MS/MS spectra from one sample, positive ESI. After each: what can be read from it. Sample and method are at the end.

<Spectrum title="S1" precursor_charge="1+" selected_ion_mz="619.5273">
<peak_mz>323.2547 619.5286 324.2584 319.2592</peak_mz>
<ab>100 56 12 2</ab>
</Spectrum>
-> Tentative composition C37H72NaO5+. Retention 11.2 min.
Candidates for C37H72O5 [M+Na]+, with the chance of each: (18-methoxy-18-oxooctadecan-7-yl) 12-hydroxyoctadecanoate, CCCCCCC(O)CCCCCCCCCCC(=O)OC(CCCCCC)CCCCCCCCCCC(=O)OC, p=30%; none of these, p=70%
Annotated peaks: 619.5286 precursor; 323.2547 C18H36NaO3+

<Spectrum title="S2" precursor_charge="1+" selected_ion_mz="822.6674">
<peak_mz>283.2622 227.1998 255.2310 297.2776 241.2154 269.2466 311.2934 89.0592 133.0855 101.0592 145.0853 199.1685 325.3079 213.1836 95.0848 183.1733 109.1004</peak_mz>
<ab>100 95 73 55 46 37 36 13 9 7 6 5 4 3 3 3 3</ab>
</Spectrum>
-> Low-mass fragments fit 145.0853 C7H13O3+, 133.0855 C6H13O3+, 101.0592 C5H9O2+, 89.0592 C4H9O2+. Retention 11.1 min.

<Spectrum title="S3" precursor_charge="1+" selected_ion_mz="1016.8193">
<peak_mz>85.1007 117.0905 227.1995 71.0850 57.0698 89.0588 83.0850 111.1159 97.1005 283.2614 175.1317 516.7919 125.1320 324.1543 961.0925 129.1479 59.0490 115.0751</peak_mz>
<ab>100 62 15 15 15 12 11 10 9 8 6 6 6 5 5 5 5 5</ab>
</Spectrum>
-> Low-mass fragments fit 125.1320 C9H17+, 117.0905 C6H13O2+, 115.0751 C6H11O2+, 111.1159 C8H15+, 97.1005 C7H13+, 85.1007 C6H13+, 83.0850 C6H11+, 71.0850 C5H11+, 59.0490 C3H7O+, 57.0698 C4H9+. Retention 11.2 min.

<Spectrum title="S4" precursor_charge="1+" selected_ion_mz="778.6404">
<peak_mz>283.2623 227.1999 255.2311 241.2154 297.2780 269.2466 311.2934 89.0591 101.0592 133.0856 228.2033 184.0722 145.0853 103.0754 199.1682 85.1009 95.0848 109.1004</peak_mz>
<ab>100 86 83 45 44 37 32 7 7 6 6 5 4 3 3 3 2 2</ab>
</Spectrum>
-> Low-mass fragments fit 133.0856 C6H13O3+, 101.0592 C5H9O2+, 89.0591 C4H9O2+. Retention 11.2 min.

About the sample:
Source given for the study: environmental samples
Acquired on: LTQ Orbitrap Elite
Study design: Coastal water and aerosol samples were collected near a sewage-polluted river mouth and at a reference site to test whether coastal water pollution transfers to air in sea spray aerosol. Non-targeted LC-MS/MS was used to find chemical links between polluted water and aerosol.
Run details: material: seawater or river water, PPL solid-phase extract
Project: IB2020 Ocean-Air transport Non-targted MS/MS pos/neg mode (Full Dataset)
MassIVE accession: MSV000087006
